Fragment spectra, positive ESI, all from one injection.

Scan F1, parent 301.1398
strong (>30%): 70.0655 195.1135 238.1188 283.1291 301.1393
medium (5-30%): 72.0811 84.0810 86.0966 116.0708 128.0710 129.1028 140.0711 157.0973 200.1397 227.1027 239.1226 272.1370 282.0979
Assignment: Ion C13H21N2O6+, likely [M+H]+ of C13H20N2O6; structure open. This scan alone may not settle the call. Eluted at 0.5 min.
Annotated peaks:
70.0655: C4H8N+
72.0811: C4H10N+
84.0810: C5H10N+
86.0966: C5H12N+
116.0708: C5H10NO2+
128.0710: C6H10NO2+
129.1028: C6H13N2O+
140.0711: C7H10NO2+
157.0973: C7H13N2O2+
195.1135: C10H15N2O2+
227.1027: C10H15N2O4+
283.1291: C13H19N2O5+
301.1393: precursor

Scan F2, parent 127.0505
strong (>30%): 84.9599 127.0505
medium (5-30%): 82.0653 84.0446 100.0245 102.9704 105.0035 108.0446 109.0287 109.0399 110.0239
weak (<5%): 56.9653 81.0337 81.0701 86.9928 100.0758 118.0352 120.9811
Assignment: Ion formula C5H7N2O2+; adduct and structure open. Eluted at 0.5 min.

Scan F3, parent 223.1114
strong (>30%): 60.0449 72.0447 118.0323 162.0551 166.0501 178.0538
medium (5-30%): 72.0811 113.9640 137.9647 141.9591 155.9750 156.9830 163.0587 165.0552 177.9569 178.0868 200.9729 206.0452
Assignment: Neutral losses: C2H7N to 178.0538. Small ions: 72.0811 C4H10N+, 72.0447 C3H6NO+, 60.0449 C2H6NO+. No confident formula. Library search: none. Eluted at 0.5 min.

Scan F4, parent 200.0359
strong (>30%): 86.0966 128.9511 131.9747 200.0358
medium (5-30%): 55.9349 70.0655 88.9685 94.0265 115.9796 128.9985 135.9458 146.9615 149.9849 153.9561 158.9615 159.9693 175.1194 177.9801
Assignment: Likely iron adduct ion: FeC5H12N4O+. Eluted at 0.5 min.

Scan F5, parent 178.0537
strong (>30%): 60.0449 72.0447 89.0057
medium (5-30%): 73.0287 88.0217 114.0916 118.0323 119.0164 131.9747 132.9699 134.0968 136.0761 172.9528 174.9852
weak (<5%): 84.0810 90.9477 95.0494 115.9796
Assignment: [M+H]+ of C6H11NO3S; best candidate, uncertain: 3-(acetamidomethylsulfanyl)propanoic acid, CC(=O)NCSCCC(=O)O. Eluted at 0.5 min.
Ranked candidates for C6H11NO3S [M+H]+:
3-(acetamidomethylsulfanyl)propanoic acid, CC(=O)NCSCCC(=O)O, p=0.62
other, p=0.38
Annotated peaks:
60.0449: C2H6NO+
72.0447: C3H6NO+
73.0287: C3H5O2+
88.0217: C3H6NS+
89.0057: C3H5OS+
95.0494: C6H7O+
114.0916: C6H12NO+
115.9796: C3H2NO2S+
118.0323: C4H8NOS+
119.0164: C4H7O2S+

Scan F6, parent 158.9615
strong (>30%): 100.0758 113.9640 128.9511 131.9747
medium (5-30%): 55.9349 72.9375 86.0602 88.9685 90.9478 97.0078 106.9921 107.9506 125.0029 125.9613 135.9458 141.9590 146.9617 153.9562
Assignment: Likely inorganic or metal-containing ion. Eluted at 0.6 min.

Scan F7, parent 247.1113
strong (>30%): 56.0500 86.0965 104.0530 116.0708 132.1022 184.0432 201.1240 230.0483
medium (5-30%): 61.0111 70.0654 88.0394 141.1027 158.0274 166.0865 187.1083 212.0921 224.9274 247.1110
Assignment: [M+H]+ of C10H18N2O3S; a weak lead is Methionylproline, CSCCC(N)C(=O)N1CCCC1C(=O)O or something close to it. Eluted at 0.6 min.
Ranked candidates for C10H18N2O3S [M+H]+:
Methionylproline, CSCCC(N)C(=O)N1CCCC1C(=O)O, p=0.70
other, p=0.30
Annotated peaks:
56.0500: C3H6N+
61.0111: C2H5S+
70.0654: C4H8N+
86.0965: C5H12N+
88.0394: C3H6NO2+
104.0530: C4H10NS+
116.0708: C5H10NO2+
132.1022: C6H14NO2+
141.1027: C7H13N2O+
158.0274: C6H8NO2S+
166.0865: C9H12NO2+
184.0432: C8H10NO2S+
187.1083: C8H15N2O3+
201.1240: C9H17N2O3+
247.1110: precursor

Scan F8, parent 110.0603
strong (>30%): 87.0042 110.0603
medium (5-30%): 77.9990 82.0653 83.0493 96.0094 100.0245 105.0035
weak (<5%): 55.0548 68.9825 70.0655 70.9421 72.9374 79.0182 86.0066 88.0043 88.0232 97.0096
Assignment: Tentative composition C6H8NO+. This scan alone may not settle the call. Some main peaks are unassigned, so the spectrum may be mixed. Eluted at 0.6 min.

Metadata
Organism or sample type: Homo sapiens
Mass spectrometer: Q Exactive
Preparation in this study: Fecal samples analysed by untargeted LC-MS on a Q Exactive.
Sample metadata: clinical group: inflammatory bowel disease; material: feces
Project: IBD Stool Samples Metabolomics
